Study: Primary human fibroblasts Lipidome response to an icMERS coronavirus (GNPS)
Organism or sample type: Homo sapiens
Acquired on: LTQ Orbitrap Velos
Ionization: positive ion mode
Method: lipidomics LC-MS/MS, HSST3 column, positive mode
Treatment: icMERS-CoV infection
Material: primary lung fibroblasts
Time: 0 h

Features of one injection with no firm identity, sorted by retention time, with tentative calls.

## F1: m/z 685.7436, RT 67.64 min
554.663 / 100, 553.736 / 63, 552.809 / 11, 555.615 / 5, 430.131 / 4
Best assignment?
Reads as inorganic or metal-containing ion.

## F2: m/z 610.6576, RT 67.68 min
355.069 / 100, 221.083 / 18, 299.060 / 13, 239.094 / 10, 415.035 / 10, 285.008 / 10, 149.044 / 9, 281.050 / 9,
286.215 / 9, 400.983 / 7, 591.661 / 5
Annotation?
Reads as siloxane background ion.

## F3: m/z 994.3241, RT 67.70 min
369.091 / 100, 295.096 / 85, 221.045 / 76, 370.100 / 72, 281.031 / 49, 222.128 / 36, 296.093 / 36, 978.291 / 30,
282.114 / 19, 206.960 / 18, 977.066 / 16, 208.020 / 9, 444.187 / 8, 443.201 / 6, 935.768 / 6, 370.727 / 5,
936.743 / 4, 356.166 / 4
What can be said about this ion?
Reads as siloxane background ion. A better scan would help confirm this.

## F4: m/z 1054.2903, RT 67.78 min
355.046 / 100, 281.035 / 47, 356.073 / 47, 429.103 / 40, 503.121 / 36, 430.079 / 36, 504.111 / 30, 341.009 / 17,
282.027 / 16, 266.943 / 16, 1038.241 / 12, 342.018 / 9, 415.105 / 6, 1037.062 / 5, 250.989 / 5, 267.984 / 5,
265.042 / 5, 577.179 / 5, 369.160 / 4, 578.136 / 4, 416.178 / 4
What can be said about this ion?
Reads as siloxane background ion. A better scan would help confirm this.

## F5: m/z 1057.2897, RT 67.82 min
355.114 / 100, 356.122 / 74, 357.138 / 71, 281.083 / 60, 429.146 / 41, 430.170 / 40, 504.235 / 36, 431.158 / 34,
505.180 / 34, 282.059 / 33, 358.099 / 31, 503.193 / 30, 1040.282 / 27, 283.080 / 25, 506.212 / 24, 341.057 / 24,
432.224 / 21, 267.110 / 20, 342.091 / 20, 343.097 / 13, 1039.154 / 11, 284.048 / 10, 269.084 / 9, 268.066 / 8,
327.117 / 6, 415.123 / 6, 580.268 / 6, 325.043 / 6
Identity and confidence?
Reads as siloxane background ion. A better scan would help confirm this.

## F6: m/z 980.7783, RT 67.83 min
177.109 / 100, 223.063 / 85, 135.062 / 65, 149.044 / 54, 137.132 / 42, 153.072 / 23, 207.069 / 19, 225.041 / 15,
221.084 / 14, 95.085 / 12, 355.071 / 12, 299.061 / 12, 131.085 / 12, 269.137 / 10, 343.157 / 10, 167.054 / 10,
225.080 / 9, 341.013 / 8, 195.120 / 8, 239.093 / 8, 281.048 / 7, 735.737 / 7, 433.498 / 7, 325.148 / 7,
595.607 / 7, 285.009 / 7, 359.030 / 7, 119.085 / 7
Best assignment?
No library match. No confident formula. Small ions: 137.132 C10H17+, 131.085 C10H11+, 119.085 C9H11+, 95.085 C7H11+.

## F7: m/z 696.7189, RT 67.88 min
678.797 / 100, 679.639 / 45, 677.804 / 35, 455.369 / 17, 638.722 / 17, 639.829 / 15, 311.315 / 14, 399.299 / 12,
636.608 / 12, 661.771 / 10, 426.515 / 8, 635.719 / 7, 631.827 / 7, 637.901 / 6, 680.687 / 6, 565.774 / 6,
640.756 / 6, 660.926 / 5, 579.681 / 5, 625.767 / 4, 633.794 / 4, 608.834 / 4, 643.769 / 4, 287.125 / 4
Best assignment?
Reads as inorganic or metal-containing ion.

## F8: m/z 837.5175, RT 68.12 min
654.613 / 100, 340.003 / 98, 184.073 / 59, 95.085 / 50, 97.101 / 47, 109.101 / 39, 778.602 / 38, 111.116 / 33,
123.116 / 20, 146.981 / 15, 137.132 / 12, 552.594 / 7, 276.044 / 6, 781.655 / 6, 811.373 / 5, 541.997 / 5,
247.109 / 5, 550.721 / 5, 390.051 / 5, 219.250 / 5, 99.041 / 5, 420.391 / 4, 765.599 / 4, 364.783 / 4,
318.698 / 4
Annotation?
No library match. No confident formula. Small ions: 137.132 C10H17+, 123.116 C9H15+, 111.116 C8H15+, 109.101 C8H13+, 97.101 C7H13+, 95.085 C7H11+.

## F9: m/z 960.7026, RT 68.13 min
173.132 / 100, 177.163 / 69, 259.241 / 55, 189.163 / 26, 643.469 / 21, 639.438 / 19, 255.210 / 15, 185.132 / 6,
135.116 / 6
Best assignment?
Tentative composition C63H94NO6+.
Fragment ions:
- 135.116 C10H15+
- 173.132 C13H17+
- 177.163 C13H21+
- 185.132 C14H17+
- 189.163 C14H21+
- 255.210 C19H27+
- 259.241 C19H31+
- 639.438 C43H59O4+
- 643.469 C43H63O4+

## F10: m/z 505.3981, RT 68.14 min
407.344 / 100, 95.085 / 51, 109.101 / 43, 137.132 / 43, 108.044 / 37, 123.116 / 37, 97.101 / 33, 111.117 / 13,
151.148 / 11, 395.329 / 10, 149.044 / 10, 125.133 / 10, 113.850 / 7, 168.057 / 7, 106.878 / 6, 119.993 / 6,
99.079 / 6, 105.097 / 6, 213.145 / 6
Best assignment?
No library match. Ranked ion formulas (unconfirmed): C28H58O5P+ (score 0.10, explains 71%). Small ions: 151.148 C11H19+, 149.044 C5H9O5+, 137.132 C10H17+, 123.116 C9H15+, 111.117 C8H15+, 109.101 C8H13+, 108.044 C6H6NO+, 97.101 C7H13+, 95.085 C7H11+.

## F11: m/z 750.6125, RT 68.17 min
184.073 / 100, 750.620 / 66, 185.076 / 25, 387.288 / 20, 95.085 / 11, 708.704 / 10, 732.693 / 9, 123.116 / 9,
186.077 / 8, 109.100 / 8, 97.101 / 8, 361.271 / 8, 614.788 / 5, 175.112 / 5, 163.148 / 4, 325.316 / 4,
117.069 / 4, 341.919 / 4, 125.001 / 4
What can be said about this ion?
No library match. No confident formula. Small ions: 123.116 C9H15+, 109.100 C8H13+, 97.101 C7H13+, 95.085 C7H11+.

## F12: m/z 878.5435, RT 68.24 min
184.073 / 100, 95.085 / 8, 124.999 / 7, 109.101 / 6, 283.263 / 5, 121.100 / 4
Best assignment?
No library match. No confident formula. Small ions: 109.101 C8H13+, 95.085 C7H11+.

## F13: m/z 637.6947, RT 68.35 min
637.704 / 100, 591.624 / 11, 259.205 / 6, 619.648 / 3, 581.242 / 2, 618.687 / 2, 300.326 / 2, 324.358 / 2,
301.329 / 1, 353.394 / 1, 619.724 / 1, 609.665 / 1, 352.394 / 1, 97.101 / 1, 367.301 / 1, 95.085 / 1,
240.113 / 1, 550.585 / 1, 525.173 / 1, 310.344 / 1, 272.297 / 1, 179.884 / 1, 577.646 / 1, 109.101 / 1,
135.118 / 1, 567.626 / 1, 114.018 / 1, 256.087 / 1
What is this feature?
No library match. No confident formula. Mass differences fit C2H4 to 609.665. Small ions: 114.018 C4H4NO3+, 109.101 C8H13+, 97.101 C7H13+, 95.085 C7H11+.

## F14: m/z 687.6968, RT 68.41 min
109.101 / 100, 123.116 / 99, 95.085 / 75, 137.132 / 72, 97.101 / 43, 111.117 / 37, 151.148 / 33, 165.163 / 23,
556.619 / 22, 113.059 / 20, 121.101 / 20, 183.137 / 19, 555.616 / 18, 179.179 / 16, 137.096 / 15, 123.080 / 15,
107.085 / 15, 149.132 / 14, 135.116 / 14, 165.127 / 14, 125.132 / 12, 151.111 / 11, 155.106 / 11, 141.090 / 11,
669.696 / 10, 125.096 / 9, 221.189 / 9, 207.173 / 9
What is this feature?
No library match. Ranked ion formulas (unconfirmed): C47H91O2+ (score 0.41, explains 92%). Small ions: 165.163 C12H21+, 165.127 C11H17O+, 155.106 C9H15O2+, 151.148 C11H19+, 151.111 C10H15O+, 149.132 C11H17+, 141.090 C8H13O2+, 137.132 C10H17+, 137.096 C9H13O+, 135.116 C10H15+, 125.132 C9H17+, 125.096 C8H13O+, 123.116 C9H15+, 123.080 C8H11O+, 121.101 C9H13+, 113.059 C6H9O2+, 111.117 C8H15+, 109.101 C8H13+, 107.085 C8H11+, 97.101 C7H13+, 95.085 C7H11+.

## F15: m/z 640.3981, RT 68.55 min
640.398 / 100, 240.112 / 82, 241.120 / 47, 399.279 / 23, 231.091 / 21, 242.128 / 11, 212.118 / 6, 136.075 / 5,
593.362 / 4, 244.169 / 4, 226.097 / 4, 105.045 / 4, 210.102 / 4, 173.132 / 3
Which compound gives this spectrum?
[M+H]+ of C42H49N5O; a weak lead is CCCCCCCCCCCCc1ccc(Nc2ccc3ccccc3c2N=Nc2cc(C)c(N=Nc3ccccc3)cc2OC)cc1 or something close to it.
Ranked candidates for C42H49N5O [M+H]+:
- CCCCCCCCCCCCc1ccc(Nc2ccc3ccccc3c2N=Nc2cc(C)c(N=Nc3ccccc3)cc2OC)cc1 0.27
- something else 0.73
Fragment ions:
- 105.045 C6H5N2+
- 136.075 C8H10NO+
- 173.132 C13H17+
- 210.102 C13H12N3+
- 212.118 C13H14N3+
- 226.097 C13H12N3O+
- 231.091 C16H11N2+
- 240.112 C14H14N3O+
- 241.120 C14H15N3O+•
- 242.128 C14H16N3O+
- 244.169 C16H22NO+
- 399.279 C28H35N2+
- 593.362 C41H45N4+ (loss of CH5NO)
- 640.398 precursor

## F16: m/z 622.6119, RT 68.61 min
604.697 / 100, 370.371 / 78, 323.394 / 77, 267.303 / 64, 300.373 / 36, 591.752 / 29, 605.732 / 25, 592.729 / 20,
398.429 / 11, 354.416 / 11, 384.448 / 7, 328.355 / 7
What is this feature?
Tentative composition C40H80NO3+. A better scan would help confirm this.

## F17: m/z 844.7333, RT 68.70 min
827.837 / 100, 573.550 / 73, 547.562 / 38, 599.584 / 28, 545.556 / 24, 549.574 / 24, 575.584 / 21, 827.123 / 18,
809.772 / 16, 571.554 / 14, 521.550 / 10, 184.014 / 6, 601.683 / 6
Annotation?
Ion formula C53H98NO6+; adduct and structure open. A better scan would help confirm this.

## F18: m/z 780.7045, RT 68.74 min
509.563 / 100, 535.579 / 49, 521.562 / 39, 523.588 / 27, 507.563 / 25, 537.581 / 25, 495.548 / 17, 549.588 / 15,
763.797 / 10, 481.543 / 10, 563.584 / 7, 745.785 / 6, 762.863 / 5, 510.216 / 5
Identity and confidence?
Ion formula C48H94NO6+; adduct and structure open. A better scan would help confirm this.
Fragment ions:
- 495.548 C34H71O+
- 509.563 C35H73O+
- 535.579 C37H75O+

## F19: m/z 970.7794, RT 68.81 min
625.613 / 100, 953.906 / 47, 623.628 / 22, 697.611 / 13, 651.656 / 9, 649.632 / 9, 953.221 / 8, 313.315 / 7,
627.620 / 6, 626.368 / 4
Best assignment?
Tentative composition C63H104NO6+.
Fragment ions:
- 697.611 C46H81O4+
